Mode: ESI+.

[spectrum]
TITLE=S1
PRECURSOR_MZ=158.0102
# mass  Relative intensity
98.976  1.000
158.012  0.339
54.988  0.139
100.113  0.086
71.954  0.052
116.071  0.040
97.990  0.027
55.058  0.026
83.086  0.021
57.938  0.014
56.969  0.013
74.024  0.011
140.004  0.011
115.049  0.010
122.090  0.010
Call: Likely inorganic or metal-containing ion. RT 14.4 min.

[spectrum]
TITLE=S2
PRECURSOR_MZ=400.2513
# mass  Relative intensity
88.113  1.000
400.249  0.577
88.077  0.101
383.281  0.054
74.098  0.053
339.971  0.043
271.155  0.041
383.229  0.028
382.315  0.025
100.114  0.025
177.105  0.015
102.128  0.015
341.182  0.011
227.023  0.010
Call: Low-mass fragments fit 88.113 C5H14N+, 88.077 C4H10NO+. Formula candidates: C24H34NO4+ (score 0.11, explains 53%). RT 15.6 min.

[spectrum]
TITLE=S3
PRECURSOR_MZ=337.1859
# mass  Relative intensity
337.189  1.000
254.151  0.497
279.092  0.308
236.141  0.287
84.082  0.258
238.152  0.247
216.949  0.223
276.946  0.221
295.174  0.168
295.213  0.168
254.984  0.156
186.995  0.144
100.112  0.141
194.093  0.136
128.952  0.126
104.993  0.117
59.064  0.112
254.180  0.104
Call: Mass differences fit C2H2O to 295.174. Low-mass fragments fit 100.112 C6H14N+, 84.082 C5H10N+. RT 15.8 min.

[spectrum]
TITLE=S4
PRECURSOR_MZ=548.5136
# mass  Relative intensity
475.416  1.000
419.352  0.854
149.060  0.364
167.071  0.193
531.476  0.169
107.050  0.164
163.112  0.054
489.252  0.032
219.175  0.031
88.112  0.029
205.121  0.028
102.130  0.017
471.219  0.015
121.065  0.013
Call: Low-mass fragments fit 163.112 C11H15O+, 107.050 C7H7O+. RT 16.7 min.

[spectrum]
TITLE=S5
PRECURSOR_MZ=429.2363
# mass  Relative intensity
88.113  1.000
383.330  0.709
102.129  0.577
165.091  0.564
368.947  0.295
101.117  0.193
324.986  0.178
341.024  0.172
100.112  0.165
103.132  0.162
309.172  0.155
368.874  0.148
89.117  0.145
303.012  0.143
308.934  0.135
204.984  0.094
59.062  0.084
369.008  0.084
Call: Low-mass fragments fit 100.112 C6H14N+, 88.113 C5H14N+. RT 16.8 min.

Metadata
Organism: Homo sapiens
Study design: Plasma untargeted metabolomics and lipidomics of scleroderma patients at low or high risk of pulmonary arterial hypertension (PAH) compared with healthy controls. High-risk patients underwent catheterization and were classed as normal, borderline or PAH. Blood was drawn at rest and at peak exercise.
This injection: treatment: rest; method: reversed-phase LC-MS, positive mode, QTOF; material: plasma; clinical group: scleroderma, high risk, borderline pulmonary pressures
Dataset: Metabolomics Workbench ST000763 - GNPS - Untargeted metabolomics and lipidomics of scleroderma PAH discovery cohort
